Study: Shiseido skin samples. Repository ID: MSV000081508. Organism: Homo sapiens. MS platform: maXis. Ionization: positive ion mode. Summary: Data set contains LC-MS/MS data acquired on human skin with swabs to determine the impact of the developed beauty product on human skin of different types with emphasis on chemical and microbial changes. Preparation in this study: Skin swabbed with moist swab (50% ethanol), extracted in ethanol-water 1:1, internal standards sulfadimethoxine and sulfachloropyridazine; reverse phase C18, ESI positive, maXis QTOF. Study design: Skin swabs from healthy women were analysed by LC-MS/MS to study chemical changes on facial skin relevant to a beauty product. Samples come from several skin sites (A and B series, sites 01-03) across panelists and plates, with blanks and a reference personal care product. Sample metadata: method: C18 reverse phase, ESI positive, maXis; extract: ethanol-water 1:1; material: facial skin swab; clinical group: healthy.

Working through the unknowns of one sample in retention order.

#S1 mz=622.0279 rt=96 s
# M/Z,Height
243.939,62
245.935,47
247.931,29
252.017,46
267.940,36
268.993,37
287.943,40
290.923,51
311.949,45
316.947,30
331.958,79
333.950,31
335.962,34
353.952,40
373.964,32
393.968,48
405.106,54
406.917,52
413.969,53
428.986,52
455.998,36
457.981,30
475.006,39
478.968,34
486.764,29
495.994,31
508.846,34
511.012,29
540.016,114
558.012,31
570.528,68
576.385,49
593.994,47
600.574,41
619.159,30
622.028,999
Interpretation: Mass differences fit C2H4 to 593.994, CH2O2 + H2O to 558.012.

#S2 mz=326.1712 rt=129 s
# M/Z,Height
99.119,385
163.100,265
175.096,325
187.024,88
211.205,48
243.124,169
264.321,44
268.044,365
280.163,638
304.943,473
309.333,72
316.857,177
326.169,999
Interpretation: Mass differences fit CH2O2 to 280.163. By mass alone: 99.119 C7H15+.

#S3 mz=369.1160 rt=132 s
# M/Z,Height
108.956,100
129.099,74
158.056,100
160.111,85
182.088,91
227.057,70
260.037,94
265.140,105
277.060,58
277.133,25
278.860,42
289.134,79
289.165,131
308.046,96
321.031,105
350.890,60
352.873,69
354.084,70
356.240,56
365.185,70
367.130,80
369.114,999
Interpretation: Tentative composition C15H22NaO9+. Another ion of the same compound would help confirm this.
